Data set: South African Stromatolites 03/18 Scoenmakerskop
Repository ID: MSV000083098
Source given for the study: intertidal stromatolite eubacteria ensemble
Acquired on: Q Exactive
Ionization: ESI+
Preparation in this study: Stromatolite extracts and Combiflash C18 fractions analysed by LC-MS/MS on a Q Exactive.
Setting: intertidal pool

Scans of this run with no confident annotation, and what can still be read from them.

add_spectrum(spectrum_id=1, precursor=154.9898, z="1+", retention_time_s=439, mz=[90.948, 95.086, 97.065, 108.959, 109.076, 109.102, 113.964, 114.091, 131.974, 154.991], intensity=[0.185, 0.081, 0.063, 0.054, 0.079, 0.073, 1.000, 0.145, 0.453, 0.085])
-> Probably not a sample metabolite as such: iron adduct ion, FeC4H7N2O+.

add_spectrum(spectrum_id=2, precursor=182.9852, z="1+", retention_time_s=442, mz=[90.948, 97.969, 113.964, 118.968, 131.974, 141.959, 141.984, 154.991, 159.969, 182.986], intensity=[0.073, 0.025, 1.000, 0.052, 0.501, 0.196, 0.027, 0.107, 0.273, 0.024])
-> Reads as inorganic or metal-containing ion.

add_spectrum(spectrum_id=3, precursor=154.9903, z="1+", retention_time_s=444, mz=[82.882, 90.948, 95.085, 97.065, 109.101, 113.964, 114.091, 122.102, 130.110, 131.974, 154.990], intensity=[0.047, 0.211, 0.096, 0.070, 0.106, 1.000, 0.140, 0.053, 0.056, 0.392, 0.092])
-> Probably not a sample metabolite as such: iron adduct ion, FeC4H7N2O+.

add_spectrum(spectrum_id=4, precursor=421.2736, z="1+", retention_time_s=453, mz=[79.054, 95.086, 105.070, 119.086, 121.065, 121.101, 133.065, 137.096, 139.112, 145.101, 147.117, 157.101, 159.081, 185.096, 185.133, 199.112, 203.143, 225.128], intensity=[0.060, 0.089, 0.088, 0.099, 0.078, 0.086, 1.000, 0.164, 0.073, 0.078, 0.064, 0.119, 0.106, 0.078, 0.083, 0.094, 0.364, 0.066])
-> Tentative composition C28H37O3+.
Possible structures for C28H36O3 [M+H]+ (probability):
- CC(C=CC1=C(C)C(=O)CCC1(C)C)=CC=CC(C)=CC=C1C(=O)CC(C)(C)CC1=O, p=0.16
- something else, p=0.84
Peak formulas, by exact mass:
- 79.054 C6H7+
- 95.086 C7H11+
- 105.070 C8H9+
- 119.086 C9H11+
- 121.065 C8H9O+
- 133.065 C9H9O+
- 137.096 C9H13O+
- 139.112 C9H15O+
- 145.101 C11H13+
- 147.117 C11H15+
- 157.101 C12H13+
- 159.081 C11H11O+
- 185.096 C13H13O+
- 185.133 C14H17+
- 199.112 C14H15O+
- 203.143 C14H19O+
- 225.128 C16H17O+

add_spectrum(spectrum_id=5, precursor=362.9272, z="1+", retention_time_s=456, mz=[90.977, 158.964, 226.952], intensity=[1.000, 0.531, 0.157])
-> Probably not a sample metabolite as such: salt cluster ion, C5H5O10Na6+.

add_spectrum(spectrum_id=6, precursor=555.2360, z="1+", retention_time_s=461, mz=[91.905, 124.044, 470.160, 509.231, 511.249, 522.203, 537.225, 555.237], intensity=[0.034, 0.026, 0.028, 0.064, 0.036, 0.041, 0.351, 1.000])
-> Ion C33H32N4NaO3+, likely [M+Na]+ of C33H32N4O3; structure open. Likely class: Tetrapyrroles and derivatives. Another ion of the same compound would help confirm this.
Peak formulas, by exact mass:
- 509.231 C32H30N4NaO+
- 511.249 C32H32N4NaO+
- 537.225 C33H30N4NaO2+
- 555.237 C33H32N4NaO3+ (precursor)

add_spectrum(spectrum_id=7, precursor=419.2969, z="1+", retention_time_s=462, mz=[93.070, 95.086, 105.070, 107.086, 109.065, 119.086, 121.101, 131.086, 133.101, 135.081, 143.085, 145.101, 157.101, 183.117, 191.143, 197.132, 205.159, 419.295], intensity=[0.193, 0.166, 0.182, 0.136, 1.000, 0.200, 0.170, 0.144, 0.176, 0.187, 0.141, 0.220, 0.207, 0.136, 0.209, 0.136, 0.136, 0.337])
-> Tentative composition C29H39O2+.
Peak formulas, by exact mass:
- 93.070 C7H9+
- 95.086 C7H11+
- 105.070 C8H9+
- 107.086 C8H11+
- 109.065 C7H9O+
- 119.086 C9H11+
- 131.086 C10H11+
- 133.101 C10H13+
- 135.081 C9H11O+
- 143.085 C11H11+
- 145.101 C11H13+
- 157.101 C12H13+
- 183.117 C14H15+
- 191.143 C13H19O+
- 197.132 C15H17+
- 205.159 C14H21O+
- 419.295 C29H39O2+ (precursor)

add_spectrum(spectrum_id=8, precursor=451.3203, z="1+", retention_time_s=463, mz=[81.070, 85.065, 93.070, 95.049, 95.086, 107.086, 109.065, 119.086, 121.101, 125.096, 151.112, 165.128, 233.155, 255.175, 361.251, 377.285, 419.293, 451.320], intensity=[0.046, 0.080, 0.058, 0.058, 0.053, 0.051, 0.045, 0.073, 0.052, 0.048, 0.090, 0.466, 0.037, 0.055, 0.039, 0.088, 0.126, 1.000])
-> Tentative composition C30H43O3+. Another ion of the same compound would help confirm this.
Peak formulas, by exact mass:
- 81.070 C6H9+
- 85.065 C5H9O+
- 93.070 C7H9+
- 95.049 C6H7O+
- 95.086 C7H11+
- 107.086 C8H11+
- 109.065 C7H9O+
- 119.086 C9H11+
- 125.096 C8H13O+
- 151.112 C10H15O+
- 165.128 C11H17O+
- 233.155 C15H21O2+
- 255.175 C18H23O+
- 377.285 C27H37O+
- 451.320 C30H43O3+ (precursor)
